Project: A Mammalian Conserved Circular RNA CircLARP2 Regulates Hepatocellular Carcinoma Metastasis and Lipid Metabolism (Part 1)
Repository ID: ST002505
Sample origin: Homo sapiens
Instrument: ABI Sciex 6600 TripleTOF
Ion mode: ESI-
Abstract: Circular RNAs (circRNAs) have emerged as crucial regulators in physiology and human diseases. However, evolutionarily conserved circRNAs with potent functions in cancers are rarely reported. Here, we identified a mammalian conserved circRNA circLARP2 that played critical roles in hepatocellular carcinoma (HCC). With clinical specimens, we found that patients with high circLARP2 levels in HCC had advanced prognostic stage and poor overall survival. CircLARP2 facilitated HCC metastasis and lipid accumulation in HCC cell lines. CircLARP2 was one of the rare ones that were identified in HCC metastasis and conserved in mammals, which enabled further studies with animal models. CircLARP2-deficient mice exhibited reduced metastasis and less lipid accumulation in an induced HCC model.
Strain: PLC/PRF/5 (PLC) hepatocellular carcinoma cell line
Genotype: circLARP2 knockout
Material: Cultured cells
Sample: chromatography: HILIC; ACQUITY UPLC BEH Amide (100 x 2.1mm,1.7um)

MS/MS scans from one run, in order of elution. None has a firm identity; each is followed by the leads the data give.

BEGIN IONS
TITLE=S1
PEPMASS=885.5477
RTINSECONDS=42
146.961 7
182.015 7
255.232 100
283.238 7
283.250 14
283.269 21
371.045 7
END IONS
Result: Best ion formula, uncertain: C47H82O13P-. (p = 0.57).
Annotated peaks: 255.232 C16H31O2- | 371.045 C22H12O4P-
Chance of each structure for C47H83O13P [M-H]-: CCCCCCCCCCCCCCCC(=O)OCC(COP(=O)(Oc1ccccc1)OC1C(O)C(O)C(O)C(O)C1O)OC(=O)CCCCCCCCCCCCCCC 0.12 | not listed 0.88

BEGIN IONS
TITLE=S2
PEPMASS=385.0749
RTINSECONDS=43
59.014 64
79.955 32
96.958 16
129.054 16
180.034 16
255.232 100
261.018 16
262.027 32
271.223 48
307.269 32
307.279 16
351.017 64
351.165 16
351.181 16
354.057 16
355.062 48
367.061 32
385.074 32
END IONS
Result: Precursor loses CH2O to 355.062. Small ions: 59.014 C2H3O2-. The spectrum may be mixed.

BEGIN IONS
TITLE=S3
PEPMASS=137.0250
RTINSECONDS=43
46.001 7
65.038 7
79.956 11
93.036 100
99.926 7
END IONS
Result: Candidate ion formulas, none certain: C7H5O3-, score 0.67. Top candidate: [M-H]- of C7H6O3. Precursor loses CO2 to 93.036.

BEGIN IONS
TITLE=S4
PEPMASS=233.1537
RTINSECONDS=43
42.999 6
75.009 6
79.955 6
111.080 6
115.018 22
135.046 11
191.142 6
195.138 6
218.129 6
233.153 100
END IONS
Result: Candidate ion formulas, none certain: C15H21O2-, score 0.64. Top candidate: [M-H]- of C15H22O2. If C15H21O2-: fragments: 195.138 C12H19O2-, 191.142 C13H19O-, 135.046 C8H7O2-, 111.080 C7H11O-. Precursor loses C2H2O to 191.142.

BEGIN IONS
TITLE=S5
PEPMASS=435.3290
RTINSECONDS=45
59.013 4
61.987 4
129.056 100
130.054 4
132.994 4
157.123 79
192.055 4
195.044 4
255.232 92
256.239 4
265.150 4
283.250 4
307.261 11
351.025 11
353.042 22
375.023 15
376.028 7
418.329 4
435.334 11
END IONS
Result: Candidate ion formulas, none certain: C23H47O7-, score 0.14.

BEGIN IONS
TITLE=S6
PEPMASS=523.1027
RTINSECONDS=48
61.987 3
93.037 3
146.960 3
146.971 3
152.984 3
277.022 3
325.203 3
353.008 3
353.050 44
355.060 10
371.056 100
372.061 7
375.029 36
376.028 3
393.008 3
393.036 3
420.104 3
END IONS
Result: Candidate ion formulas, none certain: C22H23N2O11S-, score 0.16.

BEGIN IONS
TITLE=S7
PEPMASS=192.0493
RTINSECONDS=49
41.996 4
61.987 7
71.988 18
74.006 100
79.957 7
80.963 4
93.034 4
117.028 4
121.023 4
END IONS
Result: Candidate ion formulas, none certain: C10H10NOS-, score 0.42.

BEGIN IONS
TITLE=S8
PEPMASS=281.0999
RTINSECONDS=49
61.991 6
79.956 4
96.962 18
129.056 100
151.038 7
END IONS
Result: Candidate ion formulas, none certain: C10H21N2O3S2-, score 0.21.

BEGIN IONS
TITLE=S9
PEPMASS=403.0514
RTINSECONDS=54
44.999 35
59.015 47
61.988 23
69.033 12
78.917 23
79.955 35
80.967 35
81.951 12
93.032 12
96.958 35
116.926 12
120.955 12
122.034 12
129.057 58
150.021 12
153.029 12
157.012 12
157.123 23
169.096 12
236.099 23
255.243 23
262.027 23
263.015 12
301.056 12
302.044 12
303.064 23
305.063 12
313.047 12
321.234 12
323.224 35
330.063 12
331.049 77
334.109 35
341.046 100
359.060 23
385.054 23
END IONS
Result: Small ions: 59.015 C2H3O2-. The spectrum may be mixed.

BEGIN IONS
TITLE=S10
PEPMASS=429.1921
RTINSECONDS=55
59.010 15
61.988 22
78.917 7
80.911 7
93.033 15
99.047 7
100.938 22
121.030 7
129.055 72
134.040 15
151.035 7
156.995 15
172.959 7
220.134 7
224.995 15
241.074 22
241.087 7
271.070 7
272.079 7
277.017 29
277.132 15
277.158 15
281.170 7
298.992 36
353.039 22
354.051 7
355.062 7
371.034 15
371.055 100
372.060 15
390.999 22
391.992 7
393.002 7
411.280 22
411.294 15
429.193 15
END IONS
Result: Best ion formula, uncertain: C24H29O7-. Much of the strong signal is not assigned to this ion.

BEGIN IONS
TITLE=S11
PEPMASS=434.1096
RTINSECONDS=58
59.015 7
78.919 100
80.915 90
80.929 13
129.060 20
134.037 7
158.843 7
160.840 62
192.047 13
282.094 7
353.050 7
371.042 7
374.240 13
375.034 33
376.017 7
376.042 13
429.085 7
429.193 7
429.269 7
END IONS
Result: Precursor loses C3H9N to 375.034. Small ions: 59.015 C2H3O2-. The spectrum may be mixed.

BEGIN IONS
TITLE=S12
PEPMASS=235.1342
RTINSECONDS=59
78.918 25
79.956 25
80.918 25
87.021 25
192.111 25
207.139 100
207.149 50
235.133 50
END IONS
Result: Best ion formula, uncertain: C14H19O3-. Much of the strong signal is not assigned to this ion.

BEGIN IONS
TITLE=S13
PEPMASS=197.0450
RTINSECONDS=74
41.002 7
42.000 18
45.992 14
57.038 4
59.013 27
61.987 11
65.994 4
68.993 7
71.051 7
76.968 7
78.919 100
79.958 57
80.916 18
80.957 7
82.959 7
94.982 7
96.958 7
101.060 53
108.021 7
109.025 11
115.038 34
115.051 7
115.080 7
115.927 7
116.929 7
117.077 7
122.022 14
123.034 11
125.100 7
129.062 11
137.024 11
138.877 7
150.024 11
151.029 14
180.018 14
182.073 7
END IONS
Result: Small ions: 59.013 C2H3O2-, 41.002 C2HO-. The spectrum may be mixed.

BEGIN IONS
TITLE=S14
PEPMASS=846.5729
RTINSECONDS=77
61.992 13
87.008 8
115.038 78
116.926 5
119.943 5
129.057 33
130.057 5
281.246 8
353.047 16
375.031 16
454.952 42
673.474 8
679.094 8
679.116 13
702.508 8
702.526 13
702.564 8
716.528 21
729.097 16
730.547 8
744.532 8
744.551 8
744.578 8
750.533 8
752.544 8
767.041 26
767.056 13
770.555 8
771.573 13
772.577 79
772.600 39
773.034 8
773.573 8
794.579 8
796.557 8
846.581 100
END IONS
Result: Precursor loses C2H2O3 to 772.577. Small ions: 87.008 C3H3O3-.

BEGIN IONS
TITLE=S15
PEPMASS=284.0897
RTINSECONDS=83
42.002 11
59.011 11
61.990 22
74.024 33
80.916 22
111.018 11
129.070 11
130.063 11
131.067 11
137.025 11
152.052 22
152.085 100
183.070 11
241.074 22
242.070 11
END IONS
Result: Candidate ion formulas, none certain: C11H14N3O6-, score 0.50. If C11H14N3O6-: fragments: 137.025 C7H5O3-, 130.063 C4H8N3O2-, 129.070 C10H9-, 74.024 C2H4NO2-. The spectrum may be mixed.

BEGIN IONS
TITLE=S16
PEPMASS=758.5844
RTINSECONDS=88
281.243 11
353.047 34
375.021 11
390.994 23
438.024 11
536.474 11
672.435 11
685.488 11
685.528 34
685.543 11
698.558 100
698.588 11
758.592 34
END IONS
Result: Best ion formula, uncertain: C42H80NO10-. This scan alone may not settle the call. (p = 0.78).
Annotated peaks: 685.488 C38H69O10- (C4H11N lost) | 685.528 C39H73O9- (C3H7NO lost) | 698.558 C40H76NO8- (C2H4O2 lost)
